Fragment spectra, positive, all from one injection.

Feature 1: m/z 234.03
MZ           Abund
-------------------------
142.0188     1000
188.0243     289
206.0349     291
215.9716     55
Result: No confident match or formula. It comes off at 4190 s.

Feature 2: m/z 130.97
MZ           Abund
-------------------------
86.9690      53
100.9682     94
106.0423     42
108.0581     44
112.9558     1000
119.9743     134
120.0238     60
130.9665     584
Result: Reads as inorganic or metal-containing ion. It comes off at 4186 s.

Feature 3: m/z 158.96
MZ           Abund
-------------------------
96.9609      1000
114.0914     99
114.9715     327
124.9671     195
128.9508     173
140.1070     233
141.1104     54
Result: Reads as inorganic or metal-containing ion. It comes off at 4162 s.

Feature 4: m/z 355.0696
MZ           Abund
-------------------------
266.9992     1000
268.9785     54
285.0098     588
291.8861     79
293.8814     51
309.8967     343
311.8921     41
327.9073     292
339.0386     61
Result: Reads as siloxane background ion. It comes off at 4145 s.

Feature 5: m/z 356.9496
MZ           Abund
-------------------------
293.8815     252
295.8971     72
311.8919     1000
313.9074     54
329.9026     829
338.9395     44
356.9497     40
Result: Reads as inorganic or metal-containing ion. It comes off at 4171 s.

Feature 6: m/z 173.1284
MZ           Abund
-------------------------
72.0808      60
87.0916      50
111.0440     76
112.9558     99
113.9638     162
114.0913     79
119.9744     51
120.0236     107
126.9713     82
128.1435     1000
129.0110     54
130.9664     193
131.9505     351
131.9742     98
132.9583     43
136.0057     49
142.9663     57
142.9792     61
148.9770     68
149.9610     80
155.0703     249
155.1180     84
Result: Unknown. It comes off at 4182 s.

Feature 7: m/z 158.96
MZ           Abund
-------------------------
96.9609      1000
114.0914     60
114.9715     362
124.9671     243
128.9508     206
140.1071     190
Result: Reads as inorganic or metal-containing ion. It comes off at 4195 s.

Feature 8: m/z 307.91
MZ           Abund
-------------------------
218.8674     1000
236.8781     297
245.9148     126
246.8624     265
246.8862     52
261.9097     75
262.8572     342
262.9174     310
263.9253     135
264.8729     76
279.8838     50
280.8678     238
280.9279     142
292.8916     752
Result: Reads as inorganic or metal-containing ion. It comes off at 4186 s.

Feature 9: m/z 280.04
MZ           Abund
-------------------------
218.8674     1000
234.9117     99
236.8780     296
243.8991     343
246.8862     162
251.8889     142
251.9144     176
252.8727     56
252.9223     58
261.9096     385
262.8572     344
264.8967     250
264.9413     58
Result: Reads as inorganic or metal-containing ion. It comes off at 4137 s.

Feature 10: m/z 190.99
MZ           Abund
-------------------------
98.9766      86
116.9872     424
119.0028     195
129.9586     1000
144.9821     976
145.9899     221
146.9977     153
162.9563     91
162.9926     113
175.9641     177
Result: Reads as inorganic or metal-containing ion. It comes off at 4175 s.

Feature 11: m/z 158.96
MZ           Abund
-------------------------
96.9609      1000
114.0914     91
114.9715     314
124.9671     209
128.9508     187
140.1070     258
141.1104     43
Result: Reads as inorganic or metal-containing ion. It comes off at 4126 s.

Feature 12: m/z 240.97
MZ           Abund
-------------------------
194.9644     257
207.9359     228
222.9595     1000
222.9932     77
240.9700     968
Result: Reads as inorganic or metal-containing ion. It comes off at 4141 s.

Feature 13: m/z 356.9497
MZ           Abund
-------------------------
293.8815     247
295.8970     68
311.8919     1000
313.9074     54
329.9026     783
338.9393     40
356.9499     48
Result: Reads as inorganic or metal-containing ion. It comes off at 4129 s.

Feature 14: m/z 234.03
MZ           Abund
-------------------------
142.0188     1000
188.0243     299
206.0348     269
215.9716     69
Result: No confident match or formula. It comes off at 4156 s.

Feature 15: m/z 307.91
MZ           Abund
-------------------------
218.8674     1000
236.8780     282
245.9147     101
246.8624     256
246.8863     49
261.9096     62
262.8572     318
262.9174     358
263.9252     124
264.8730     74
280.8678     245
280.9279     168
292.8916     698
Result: Reads as inorganic or metal-containing ion. It comes off at 4151 s.

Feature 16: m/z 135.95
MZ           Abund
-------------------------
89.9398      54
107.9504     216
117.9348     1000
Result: Reads as inorganic or metal-containing ion. It comes off at 4142 s.

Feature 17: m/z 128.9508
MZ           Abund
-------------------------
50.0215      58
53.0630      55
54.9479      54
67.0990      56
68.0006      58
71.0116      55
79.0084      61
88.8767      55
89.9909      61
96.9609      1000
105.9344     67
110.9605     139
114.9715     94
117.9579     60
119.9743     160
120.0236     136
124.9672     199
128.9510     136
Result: Reads as inorganic or metal-containing ion. It comes off at 4164 s.

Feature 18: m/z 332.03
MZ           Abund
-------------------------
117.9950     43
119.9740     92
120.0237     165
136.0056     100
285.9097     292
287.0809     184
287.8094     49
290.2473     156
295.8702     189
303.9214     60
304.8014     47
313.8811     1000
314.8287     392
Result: Reads as inorganic or metal-containing ion. It comes off at 4181 s.

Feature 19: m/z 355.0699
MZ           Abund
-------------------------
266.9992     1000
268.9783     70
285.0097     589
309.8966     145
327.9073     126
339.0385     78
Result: Reads as siloxane background ion. It comes off at 4198 s.

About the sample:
Source given for the study: environmental samples
Mass spectrometer: LTQ Orbitrap Velos Pro
Run details: treatment: DBNPA biocide; microcosm type: biotic; material: stream water; time: day 14; health: hydraulic fracturing unimpacted; setting: West Elk stream
Dataset: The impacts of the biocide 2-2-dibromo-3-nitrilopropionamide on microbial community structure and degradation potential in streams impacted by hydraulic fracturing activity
